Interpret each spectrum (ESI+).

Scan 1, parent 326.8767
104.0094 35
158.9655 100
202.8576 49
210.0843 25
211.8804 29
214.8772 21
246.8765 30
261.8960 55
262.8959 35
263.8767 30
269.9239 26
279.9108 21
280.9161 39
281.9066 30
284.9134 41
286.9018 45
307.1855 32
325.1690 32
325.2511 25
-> Reads as inorganic or metal-containing ion. Confidence 0.65. Retention 576 s.

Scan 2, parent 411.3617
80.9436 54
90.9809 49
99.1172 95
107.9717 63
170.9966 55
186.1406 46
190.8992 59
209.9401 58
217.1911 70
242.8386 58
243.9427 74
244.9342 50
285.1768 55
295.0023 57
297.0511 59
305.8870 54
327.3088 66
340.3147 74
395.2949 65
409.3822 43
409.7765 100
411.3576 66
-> Small ions: 99.1172 C7H15+. Formula: undetermined. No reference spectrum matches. Retention 580 s.

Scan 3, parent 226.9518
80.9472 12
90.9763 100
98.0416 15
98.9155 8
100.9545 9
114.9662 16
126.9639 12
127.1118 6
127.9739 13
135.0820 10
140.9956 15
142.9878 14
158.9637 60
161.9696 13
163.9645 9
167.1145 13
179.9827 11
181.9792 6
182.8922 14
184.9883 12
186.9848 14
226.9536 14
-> Reads as inorganic or metal-containing ion. Confidence 0.65. Retention 581 s.

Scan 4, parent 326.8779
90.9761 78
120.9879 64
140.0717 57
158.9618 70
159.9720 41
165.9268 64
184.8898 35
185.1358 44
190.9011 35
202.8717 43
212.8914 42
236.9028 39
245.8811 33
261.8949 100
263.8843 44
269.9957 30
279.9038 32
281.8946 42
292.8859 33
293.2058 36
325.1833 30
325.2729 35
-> Reads as inorganic or metal-containing ion. Confidence 0.65. Retention 581 s.

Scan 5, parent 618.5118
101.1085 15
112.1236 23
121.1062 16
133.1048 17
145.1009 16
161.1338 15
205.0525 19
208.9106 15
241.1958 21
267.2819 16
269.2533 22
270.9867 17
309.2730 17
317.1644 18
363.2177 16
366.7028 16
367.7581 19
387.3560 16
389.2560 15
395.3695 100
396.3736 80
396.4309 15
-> Best ion formula, uncertain: C38H68NO5+. This scan alone may not settle the call. Retention 587 s.

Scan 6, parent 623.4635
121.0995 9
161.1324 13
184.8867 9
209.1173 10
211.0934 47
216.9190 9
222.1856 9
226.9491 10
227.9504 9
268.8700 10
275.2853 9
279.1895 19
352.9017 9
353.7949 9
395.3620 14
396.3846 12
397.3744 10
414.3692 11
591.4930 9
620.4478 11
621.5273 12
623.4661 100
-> Best ion formula, uncertain: C38H64NaO5+. Another ion of the same compound would help confirm this. Retention 588 s.

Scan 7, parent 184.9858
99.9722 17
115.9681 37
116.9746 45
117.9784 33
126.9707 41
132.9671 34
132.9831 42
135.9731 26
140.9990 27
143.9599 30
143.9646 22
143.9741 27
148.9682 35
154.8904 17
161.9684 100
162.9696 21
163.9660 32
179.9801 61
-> Reads as inorganic or metal-containing ion. Confidence 0.65. Retention 588 s.

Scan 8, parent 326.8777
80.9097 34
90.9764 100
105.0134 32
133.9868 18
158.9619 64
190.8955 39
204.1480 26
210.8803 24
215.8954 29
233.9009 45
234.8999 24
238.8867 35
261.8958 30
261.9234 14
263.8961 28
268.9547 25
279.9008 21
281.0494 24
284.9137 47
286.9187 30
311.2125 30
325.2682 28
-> Reads as inorganic or metal-containing ion. Confidence 0.65. Retention 588 s.

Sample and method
Organism: Homo sapiens
Instrument: maXis
Clinical group: psoriasis
Method: C18 reverse phase, ESI positive, maXis
Extract: ethanol-water (1:1)
Material: skin swab
Title: Metabolites of psoriasis vs healthy skin Pilot study
Repository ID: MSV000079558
